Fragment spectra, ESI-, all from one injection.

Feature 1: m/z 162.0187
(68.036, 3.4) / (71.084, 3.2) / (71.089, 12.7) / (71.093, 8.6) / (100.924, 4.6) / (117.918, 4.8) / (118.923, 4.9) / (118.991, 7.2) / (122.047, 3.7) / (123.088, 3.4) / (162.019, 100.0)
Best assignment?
Reads as inorganic or metal-containing ion. A better scan would help confirm this. Confidence 0.78. Retention time: 24.2 min. CE 21.5.

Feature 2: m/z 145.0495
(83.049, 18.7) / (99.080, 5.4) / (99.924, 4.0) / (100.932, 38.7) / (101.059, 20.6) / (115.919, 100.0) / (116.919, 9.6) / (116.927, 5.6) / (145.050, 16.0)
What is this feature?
Reads as inorganic or metal-containing ion. Confidence 0.80. The spectrum may be mixed. Retention time: 24.2 min. CE 21.5.

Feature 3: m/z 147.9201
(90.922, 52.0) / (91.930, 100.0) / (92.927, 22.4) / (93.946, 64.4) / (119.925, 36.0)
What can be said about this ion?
Reads as inorganic or metal-containing ion. Confidence 0.80. Retention time: 24.2 min. CE 21.5.

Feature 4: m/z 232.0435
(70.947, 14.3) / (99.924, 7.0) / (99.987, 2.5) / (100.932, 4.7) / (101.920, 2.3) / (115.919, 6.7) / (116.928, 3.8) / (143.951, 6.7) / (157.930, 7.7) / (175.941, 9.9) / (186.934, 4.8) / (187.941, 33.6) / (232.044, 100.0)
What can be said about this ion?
Reads as inorganic or metal-containing ion. Confidence 0.80. The spectrum may be mixed. Retention time: 24.2 min. CE 21.5.

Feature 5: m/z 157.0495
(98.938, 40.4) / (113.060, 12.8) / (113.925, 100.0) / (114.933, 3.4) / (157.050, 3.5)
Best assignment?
Reads as inorganic or metal-containing ion. Confidence 0.80. The spectrum may be mixed. Retention time: 24.2 min. CE 21.5.

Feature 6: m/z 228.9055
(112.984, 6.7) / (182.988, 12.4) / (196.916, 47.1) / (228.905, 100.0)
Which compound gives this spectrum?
Reads as inorganic or metal-containing ion. Confidence 0.80. Retention time: 24.2 min. CE 21.5.

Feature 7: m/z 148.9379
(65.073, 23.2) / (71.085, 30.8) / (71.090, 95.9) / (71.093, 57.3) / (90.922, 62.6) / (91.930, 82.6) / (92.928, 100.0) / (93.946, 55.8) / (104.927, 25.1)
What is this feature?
Reads as inorganic or metal-containing ion. Confidence 0.80. The spectrum may be mixed. Retention time: 24.2 min. CE 21.5.

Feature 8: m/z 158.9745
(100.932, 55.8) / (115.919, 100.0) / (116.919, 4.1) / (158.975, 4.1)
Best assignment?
Reads as inorganic or metal-containing ion. Confidence 0.80. Retention time: 24.2 min. CE 21.5.

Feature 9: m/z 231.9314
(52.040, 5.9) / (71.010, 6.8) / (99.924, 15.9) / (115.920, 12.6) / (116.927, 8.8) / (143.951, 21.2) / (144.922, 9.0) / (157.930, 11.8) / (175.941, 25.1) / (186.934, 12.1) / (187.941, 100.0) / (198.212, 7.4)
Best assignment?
Reads as inorganic or metal-containing ion. Confidence 0.80. Retention time: 24.3 min. CE 21.5.

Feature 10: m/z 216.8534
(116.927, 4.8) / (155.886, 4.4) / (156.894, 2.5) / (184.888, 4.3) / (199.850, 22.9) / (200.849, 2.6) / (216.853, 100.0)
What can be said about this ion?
Reads as inorganic or metal-containing ion. Confidence 0.80. Retention time: 24.3 min. CE 21.5.

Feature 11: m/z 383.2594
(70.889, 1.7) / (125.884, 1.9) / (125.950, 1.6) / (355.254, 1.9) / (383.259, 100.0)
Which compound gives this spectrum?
Ion formula probably C25H35O3-. A better scan would help confirm this. Retention time: 24.3 min. CE 21.5.

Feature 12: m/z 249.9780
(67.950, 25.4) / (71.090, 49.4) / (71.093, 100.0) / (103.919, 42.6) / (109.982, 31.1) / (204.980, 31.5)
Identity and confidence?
Reads as inorganic or metal-containing ion. A better scan would help confirm this. Confidence 0.78. The spectrum may be mixed. Retention time: 24.3 min. CE 21.5.

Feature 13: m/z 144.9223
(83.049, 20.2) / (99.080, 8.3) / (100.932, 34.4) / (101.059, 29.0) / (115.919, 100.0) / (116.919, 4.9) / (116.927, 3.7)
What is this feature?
Reads as inorganic or metal-containing ion. Confidence 0.80. Retention time: 24.3 min. CE 21.5.

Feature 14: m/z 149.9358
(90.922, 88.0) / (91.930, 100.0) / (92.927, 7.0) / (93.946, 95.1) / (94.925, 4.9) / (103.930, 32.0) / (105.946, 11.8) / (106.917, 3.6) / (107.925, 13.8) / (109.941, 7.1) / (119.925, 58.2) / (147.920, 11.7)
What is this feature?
Reads as inorganic or metal-containing ion. Confidence 0.80. Retention time: 24.3 min. CE 21.5.

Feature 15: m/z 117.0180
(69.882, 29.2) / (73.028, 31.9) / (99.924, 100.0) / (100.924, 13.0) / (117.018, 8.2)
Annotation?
Reads as inorganic or metal-containing ion. Confidence 0.80. The spectrum may be mixed. Retention time: 24.3 min. CE 21.5.

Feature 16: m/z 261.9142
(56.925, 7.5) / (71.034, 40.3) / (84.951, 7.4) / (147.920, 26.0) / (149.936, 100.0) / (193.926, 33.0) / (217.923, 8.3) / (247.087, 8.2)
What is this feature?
Reads as inorganic or metal-containing ion. Confidence 0.80. Retention time: 24.3 min. CE 21.5.

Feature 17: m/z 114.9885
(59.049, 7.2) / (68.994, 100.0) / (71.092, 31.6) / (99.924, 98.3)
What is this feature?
Reads as inorganic or metal-containing ion. A better scan would help confirm this. Confidence 0.78. The spectrum may be mixed. Retention time: 24.3 min. CE 21.5.

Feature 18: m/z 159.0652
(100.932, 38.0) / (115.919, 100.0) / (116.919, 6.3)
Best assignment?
Reads as inorganic or metal-containing ion. Confidence 0.80. The spectrum may be mixed. Retention time: 24.3 min. CE 21.5.

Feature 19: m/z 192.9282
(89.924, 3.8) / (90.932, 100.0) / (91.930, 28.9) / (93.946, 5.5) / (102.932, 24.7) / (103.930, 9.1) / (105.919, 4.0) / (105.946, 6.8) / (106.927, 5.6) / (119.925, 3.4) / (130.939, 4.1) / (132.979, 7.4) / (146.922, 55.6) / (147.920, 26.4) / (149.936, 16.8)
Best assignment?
Reads as inorganic or metal-containing ion. Confidence 0.80. Retention time: 24.3 min. CE 21.5.

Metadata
Sample origin: Solanum lycopersicum
Acquired on: Thermo Q Exactive Plus Orbitrap
Treatment: hypoxia (48 h waterlogging)
Extract: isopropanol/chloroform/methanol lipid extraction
Material: roots
Strain: Moneymaker
Method: C30 reversed phase, negative mode
Run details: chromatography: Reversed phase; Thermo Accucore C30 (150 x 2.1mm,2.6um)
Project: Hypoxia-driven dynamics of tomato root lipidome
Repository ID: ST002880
